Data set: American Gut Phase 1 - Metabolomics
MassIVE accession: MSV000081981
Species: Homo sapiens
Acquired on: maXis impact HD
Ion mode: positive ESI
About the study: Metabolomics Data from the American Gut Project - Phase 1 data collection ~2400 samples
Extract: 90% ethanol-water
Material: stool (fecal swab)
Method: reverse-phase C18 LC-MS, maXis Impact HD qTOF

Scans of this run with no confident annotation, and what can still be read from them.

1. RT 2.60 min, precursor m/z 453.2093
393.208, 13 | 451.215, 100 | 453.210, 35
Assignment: Composition C18H38KO10+; not identified further. Another ion of the same compound would help confirm this. Some main peaks are unassigned, so the spectrum may be mixed.

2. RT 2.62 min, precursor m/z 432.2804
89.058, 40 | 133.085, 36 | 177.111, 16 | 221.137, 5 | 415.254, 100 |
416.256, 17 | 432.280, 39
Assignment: [M+NH4]+ of C18H38O10, probably Nonaethylene glycol, OCCOCCOCCOCCOCCOCCOCCOCCOCCO. Class: Organooxygen compounds.
Possible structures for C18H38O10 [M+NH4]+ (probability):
- Nonaethylene glycol, OCCOCCOCCOCCOCCOCCOCCOCCOCCO 87%
- something else 13%
Peak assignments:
- 432.280: C18H42NO10+ precursor
- 415.254: C18H39O10+
- 221.137: C10H21O5+ from *CCOCCOCCOCCOCCO
- 177.111: C8H17O4+ from *CCOCCOCCOCCO
- 133.085: C6H13O3+ from *CCOCCOCCO

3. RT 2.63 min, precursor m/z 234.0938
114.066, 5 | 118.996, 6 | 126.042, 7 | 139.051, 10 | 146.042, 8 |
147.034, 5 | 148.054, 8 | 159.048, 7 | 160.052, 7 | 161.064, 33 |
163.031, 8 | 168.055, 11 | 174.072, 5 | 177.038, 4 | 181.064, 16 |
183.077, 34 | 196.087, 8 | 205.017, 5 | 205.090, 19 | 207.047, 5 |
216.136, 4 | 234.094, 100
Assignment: Precursor loses C2H4O2 to 174.072. No formula scored well. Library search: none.

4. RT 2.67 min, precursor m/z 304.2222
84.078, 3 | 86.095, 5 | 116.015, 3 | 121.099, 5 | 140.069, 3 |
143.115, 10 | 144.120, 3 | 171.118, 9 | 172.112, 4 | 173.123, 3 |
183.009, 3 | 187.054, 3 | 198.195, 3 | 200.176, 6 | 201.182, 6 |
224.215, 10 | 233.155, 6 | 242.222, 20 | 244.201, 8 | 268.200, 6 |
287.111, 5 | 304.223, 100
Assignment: Precursor loses 2 H2O to 268.200, C2H4O2 to 244.201. Small ions: 86.095 C5H12N+. Commonly read as 86.095 (leucine or isoleucine immonium), though other structures fit. No formula scored well. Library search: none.

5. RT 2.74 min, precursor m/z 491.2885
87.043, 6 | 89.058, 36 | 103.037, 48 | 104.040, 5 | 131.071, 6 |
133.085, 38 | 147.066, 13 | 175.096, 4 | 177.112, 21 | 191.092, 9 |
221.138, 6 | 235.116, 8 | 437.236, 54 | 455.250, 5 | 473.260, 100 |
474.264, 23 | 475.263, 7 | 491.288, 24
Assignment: Ion formula probably C28H44O5P+. The call may need more than this one scan. Some main peaks are unassigned, so the spectrum may be mixed.

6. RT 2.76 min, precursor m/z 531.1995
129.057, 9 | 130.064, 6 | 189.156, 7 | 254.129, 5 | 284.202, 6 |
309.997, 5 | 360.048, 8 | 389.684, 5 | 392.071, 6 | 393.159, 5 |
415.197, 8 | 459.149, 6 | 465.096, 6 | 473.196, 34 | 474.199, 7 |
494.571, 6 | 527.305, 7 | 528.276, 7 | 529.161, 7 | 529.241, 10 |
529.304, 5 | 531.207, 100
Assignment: Small ions: 130.064 C9H8N+. Commonly read as 130.064 (indole methylene), though other structures fit. No formula scored well. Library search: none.

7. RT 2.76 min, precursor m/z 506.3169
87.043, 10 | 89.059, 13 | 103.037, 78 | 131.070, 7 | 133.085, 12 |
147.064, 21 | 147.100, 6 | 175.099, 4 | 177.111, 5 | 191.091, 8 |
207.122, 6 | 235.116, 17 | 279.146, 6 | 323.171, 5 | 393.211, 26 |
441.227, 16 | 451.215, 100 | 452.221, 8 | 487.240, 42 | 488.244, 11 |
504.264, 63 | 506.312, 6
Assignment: Ion formula probably C21H48NO12+. This scan alone may not settle the call. Some main peaks are unassigned, so the spectrum may be mixed.

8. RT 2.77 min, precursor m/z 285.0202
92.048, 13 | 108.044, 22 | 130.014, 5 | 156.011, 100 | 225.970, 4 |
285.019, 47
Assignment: [M+H]+ of C10H9ClN4O2S, probably Sulfachloropyridazine, Nc1ccc(S(=O)(=O)Nc2ccc(Cl)nn2)cc1. Class: Benzene and substituted derivatives.
Possible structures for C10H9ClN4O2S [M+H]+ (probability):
- Sulfachloropyridazine, Nc1ccc(S(=O)(=O)Nc2ccc(Cl)nn2)cc1 89%
- Sulfaclozine, Nc1ccc(S(=O)(=O)Nc2cncc(Cl)n2)cc1 4%
- something else 7%
Peak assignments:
- 285.019: C10H10ClN4O2S+ precursor
- 156.011: C6H6NO2S+ from *S(=O)(=O)c1ccc(N)cc1
- 108.044: C6H6NO+

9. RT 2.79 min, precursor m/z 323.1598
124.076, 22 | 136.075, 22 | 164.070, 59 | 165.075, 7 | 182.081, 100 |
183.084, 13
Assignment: Ion formula probably C16H23N2O5+.
Peak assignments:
- 182.081: C9H12NO3+
- 164.070: C9H10NO2+
- 136.075: C8H10NO+
- 124.076: C7H10NO+

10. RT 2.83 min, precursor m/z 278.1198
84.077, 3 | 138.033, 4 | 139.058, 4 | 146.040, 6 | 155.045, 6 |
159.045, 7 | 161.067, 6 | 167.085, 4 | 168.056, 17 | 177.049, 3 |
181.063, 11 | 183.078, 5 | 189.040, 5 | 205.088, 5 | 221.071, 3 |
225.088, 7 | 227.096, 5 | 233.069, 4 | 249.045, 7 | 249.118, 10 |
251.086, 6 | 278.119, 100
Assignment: Formula candidates: C15H20NO2S+ (score 0.15, explains 43%). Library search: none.

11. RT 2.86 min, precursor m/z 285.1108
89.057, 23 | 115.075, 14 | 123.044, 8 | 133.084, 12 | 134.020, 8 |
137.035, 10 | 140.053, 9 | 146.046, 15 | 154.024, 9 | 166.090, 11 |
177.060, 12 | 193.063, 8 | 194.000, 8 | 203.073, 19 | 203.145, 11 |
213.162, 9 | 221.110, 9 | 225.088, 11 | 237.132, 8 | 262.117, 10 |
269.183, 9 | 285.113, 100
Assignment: Precursor loses C2H4O2 to 225.088. Small ions: 123.044 C7H7O2+. No formula scored well. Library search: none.

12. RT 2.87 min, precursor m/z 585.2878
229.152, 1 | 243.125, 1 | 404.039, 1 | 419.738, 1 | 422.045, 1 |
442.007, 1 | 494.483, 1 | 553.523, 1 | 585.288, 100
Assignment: Ion formula probably C24H50KO13+. This scan alone may not settle the call.

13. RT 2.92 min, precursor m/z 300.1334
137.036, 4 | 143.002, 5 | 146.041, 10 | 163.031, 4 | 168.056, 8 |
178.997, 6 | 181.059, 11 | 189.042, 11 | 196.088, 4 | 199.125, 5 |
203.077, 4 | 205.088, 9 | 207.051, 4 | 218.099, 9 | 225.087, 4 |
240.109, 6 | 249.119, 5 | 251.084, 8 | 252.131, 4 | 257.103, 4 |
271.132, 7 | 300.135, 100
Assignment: Ion formula probably C11H19ClN7O+. This scan alone may not settle the call.

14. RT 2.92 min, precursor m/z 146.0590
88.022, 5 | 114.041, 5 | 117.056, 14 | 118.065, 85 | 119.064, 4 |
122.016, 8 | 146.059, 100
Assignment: Ion formula probably C9H8NO+. This scan alone may not settle the call.
Peak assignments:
- 146.059: C9H8NO+ precursor
- 118.065: C8H8N+

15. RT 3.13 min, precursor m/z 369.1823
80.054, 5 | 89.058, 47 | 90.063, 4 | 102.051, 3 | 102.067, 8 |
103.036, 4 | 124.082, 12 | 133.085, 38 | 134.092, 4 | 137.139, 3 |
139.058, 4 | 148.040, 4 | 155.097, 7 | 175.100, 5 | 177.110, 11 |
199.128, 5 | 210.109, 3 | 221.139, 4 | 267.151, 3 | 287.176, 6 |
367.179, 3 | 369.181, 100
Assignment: Ion formula probably C20H30ClO4+.
